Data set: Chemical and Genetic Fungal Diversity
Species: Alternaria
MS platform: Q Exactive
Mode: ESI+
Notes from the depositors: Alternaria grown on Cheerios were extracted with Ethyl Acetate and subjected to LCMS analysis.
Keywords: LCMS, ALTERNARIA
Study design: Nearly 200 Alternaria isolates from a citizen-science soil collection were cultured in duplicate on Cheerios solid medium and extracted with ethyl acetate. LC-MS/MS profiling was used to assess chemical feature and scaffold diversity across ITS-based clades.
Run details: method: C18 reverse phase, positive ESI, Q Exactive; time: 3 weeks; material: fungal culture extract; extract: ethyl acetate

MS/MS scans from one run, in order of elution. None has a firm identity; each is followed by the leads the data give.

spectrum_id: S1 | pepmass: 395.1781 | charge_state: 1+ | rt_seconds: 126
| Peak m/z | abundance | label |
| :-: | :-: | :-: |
| 60.0556 | 1 |  |
| 83.0853 | 1 |  |
| 113.0207 | 23 | C3H6NaO3+ |
| 143.0859 | 1 |  |
| 145.1009 | 1 |  |
| 152.0667 | 1 |  |
| 180.1016 | 1 |  |
| 182.1172 | 4 | C10H16NO2+ |
| 213.1629 | 1 | C16H21+ |
| 216.0858 | 1 | C9H14NO5+ |
| 243.1454 | 1 | C13H20N2NaO+ |
| 246.1336 | 6 | C11H20NO5+ |
| 275.1363 | 9 | C13H20N2NaO3+ |
| 276.1058 | 1 |  |
| 282.1326 | 1 |  |
| 287.1359 | 24 | C14H20N2NaO3+ |
| 288.1374 | 3 |  |
| 305.1456 | 5 | C14H22N2NaO4+ loss of C3H6O3 |
| 317.1460 | 1 | C15H22N2NaO4+ loss of C2H6O3 |
| 370.7613 | 1 |  |
| 377.1695 | 1 |  |
| 395.1776 | 100 | precursor |
END
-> Best ion formula, uncertain: C17H28N2NaO7+.

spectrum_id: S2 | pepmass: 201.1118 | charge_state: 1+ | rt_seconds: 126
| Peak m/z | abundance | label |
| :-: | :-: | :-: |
| 79.0541 | 28 | C6H7+ |
| 81.0334 | 9 | C5H5O+ |
| 81.0697 | 10 | C6H9+ |
| 93.0697 | 29 | C7H9+ |
| 95.0854 | 12 | C7H11+ |
| 109.1010 | 20 | C8H13+ loss of C2H4O4 |
| 115.9791 | 18 |  |
| 119.0853 | 27 | C9H11+ loss of CH6O4 |
| 121.1010 | 23 | C9H13+ loss of CH4O4 |
| 123.0439 | 11 | C7H7O2+ loss of C3H10O2 |
| 123.0802 | 9 | C8H11O+ loss of C2H6O3 |
| 131.9740 | 50 |  |
| 133.9897 | 11 |  |
| 137.0959 | 30 | C9H13O+ loss of CH2O2 + H2O |
| 147.0802 | 26 | C10H11O+ loss of 3 H2O |
| 149.9845 | 31 |  |
| 156.0472 | 14 |  |
| 159.9691 | 29 |  |
| 165.0907 | 100 | C10H13O2+ loss of 2 H2O |
| 177.9795 | 32 |  |
| 183.1013 | 68 | C10H15O3+ loss of H2O |
| 201.1117 | 60 | precursor |
END
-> Likely formula C10H16O4 ([M+H]+, ion C10H17O4+).

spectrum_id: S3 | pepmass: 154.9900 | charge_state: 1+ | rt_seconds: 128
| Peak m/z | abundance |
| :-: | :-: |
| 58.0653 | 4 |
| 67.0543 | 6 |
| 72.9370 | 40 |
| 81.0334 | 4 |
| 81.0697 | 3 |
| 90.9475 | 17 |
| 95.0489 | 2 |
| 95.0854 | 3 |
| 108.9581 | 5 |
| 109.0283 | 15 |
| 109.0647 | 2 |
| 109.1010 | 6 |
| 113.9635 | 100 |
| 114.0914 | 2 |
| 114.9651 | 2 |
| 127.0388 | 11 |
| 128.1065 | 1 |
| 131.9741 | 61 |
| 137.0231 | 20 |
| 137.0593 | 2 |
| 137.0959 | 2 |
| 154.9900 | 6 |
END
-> Probably not a sample metabolite as such: iron adduct ion, FeC4H7N2O+.

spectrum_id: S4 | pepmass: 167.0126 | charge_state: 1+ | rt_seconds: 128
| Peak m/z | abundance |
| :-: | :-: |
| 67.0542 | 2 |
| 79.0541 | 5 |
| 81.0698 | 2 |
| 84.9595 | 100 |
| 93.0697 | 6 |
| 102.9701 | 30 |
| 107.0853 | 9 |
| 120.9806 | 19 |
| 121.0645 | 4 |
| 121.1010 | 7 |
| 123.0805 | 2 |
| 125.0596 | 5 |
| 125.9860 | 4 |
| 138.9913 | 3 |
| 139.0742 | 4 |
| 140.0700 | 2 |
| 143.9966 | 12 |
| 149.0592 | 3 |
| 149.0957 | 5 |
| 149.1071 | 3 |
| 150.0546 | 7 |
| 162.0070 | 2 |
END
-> Likely inorganic or metal-containing ion.

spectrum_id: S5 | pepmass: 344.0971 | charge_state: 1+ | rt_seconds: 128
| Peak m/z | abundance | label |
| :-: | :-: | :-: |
| 71.0490 | 5 | C4H7O+ |
| 81.0334 | 54 | C5H5O+ |
| 86.0964 | 5 |  |
| 109.0282 | 47 | C6H5O2+ |
| 116.0706 | 4 |  |
| 127.0389 | 29 | C6H7O3+ |
| 128.1070 | 4 |  |
| 137.0231 | 19 | C7H5O3+ |
| 151.0726 | 4 |  |
| 155.0337 | 100 | C7H7O4+ |
| 173.0436 | 7 | C7H9O5+ |
| 238.9639 | 5 |  |
| 256.9726 | 12 |  |
| 280.9742 | 7 |  |
| 298.1286 | 4 |  |
| 298.9849 | 13 |  |
| 303.0154 | 7 |  |
| 303.9886 | 12 |  |
| 304.1155 | 15 |  |
| 315.0735 | 4 |  |
| 322.0002 | 6 |  |
| 344.1002 | 6 | precursor |
END
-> Likely formula C14H14O9 ([M+NH4]+, ion C14H18NO9+).

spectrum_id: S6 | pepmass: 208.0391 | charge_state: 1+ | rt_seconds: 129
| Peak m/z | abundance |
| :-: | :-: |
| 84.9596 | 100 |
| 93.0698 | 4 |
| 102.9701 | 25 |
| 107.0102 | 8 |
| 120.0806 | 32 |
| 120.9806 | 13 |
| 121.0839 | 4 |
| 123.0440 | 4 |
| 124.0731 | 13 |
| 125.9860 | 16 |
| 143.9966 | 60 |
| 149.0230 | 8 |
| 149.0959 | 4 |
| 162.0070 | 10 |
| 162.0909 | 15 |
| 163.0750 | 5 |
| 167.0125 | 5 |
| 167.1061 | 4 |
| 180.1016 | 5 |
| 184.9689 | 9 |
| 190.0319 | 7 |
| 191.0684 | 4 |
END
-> Likely inorganic or metal-containing ion. A better scan would help confirm this.

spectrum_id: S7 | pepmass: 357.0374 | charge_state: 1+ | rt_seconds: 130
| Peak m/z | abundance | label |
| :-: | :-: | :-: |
| 55.0545 | 1 |  |
| 67.0542 | 1 | C5H7+ |
| 69.0700 | 1 |  |
| 83.0853 | 1 |  |
| 84.0807 | 1 | C5H10N+ |
| 90.9764 | 4 |  |
| 93.0696 | 1 |  |
| 135.1173 | 1 | C10H15+ |
| 151.0724 | 27 | C7H12NaO2+ |
| 153.0881 | 2 | C7H14NaO2+ |
| 165.0881 | 8 | C8H14NaO2+ |
| 212.1274 | 3 |  |
| 214.1065 | 5 | C10H16NO4+ |
| 257.0888 | 1 | C12H14N2NaO3+ loss of CH2Cl2O |
| 265.1540 | 1 |  |
| 266.1577 | 8 |  |
| 289.1490 | 2 |  |
| 306.0244 | 1 |  |
| 313.1599 | 1 |  |
| 328.1939 | 14 |  |
| 329.1967 | 4 |  |
| 357.0373 | 100 | precursor |
END
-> Best ion formula, uncertain: C13H16Cl2N2NaO4+. This ion alone may not settle the call.

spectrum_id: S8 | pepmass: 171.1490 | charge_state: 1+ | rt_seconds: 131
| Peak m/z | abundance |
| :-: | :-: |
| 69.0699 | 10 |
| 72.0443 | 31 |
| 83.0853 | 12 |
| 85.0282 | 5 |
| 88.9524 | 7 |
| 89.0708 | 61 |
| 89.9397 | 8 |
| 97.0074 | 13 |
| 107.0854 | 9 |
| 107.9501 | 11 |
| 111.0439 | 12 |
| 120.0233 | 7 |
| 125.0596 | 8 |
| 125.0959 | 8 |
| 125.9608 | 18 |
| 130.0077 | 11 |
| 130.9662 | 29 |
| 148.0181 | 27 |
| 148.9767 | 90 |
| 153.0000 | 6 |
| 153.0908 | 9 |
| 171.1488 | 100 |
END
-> Best ion formula, uncertain: C9H19N2O+.
